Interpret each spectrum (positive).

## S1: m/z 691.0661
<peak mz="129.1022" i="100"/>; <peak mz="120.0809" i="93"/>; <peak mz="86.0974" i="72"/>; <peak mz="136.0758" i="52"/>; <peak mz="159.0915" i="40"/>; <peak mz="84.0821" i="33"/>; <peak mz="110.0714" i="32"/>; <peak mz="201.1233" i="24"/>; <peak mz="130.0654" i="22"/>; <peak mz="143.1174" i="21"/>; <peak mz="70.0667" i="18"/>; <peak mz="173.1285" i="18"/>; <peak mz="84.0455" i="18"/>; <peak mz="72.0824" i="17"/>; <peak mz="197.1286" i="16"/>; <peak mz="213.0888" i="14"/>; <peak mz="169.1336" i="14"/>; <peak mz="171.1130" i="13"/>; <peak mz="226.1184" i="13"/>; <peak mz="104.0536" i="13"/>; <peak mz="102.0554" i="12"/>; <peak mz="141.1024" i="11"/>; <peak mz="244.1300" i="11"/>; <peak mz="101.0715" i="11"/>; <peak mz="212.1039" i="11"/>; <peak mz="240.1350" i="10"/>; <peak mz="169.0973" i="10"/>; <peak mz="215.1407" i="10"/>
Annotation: By mass alone: 173.1285 C8H17N2O2+, 171.1130 C8H15N2O2+, 169.1336 C9H17N2O+, 169.0973 C8H13N2O2+, 159.0915 C10H11N2+, 141.1024 C7H13N2O+, 136.0758 C8H10NO+, 130.0654 C9H8N+, 129.1022 C6H13N2O+, 120.0809 C8H10N+, 110.0714 C5H8N3+, 102.0554 C4H8NO2+, 101.0715 C4H9N2O+. Formula: undetermined. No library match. Retention time: 4.9 min.

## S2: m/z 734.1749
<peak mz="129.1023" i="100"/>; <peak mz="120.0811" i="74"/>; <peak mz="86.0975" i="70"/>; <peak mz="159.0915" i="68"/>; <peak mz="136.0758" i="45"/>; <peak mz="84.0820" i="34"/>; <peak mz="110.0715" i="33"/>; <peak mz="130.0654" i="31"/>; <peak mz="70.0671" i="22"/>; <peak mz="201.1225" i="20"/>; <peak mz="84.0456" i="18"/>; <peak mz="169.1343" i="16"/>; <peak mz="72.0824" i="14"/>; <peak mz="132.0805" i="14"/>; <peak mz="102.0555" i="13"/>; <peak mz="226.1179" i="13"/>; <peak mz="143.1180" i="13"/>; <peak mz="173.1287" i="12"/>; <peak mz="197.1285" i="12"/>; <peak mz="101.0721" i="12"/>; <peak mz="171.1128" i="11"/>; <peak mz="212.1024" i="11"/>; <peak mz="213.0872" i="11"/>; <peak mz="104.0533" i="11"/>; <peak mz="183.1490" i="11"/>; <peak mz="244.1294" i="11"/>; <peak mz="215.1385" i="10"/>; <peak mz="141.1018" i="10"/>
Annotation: By mass alone: 173.1287 C8H17N2O2+, 171.1128 C8H15N2O2+, 159.0915 C10H11N2+, 143.1180 C7H15N2O+, 136.0758 C8H10NO+, 132.0805 C9H10N+, 130.0654 C9H8N+, 129.1023 C6H13N2O+, 120.0811 C8H10N+, 110.0715 C5H8N3+, 102.0555 C4H8NO2+. Formula: undetermined. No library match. Retention time: 5.0 min.

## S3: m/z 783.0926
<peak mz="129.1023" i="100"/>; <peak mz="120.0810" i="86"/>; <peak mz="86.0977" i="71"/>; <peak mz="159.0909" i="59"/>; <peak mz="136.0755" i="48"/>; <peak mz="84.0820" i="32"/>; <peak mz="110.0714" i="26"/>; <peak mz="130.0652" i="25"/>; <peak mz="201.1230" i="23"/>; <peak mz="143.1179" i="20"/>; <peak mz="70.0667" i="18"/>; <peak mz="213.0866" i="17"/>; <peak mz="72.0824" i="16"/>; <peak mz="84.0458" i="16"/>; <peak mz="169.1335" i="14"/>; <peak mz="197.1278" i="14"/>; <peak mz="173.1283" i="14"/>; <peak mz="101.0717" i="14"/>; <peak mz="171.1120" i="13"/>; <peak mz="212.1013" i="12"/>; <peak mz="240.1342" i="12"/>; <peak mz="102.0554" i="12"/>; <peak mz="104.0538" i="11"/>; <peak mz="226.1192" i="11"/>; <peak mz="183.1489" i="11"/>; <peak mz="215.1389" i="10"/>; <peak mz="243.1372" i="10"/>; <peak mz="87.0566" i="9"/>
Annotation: By mass alone: 173.1283 C8H17N2O2+, 169.1335 C9H17N2O+, 143.1179 C7H15N2O+, 136.0755 C8H10NO+, 130.0652 C9H8N+, 129.1023 C6H13N2O+, 120.0810 C8H10N+, 110.0714 C5H8N3+, 102.0554 C4H8NO2+. Formula: undetermined. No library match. Retention time: 5.0 min.

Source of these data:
Organism or sample type: Rattus sp.
Acquired on: maXis
Preparation in this study: C18 reversed-phase UHPLC with Bruker maXis Impact, positive polarity LC-MS/MS.
Material: pelvic floor muscle
Extract: dilution 1X
Dataset: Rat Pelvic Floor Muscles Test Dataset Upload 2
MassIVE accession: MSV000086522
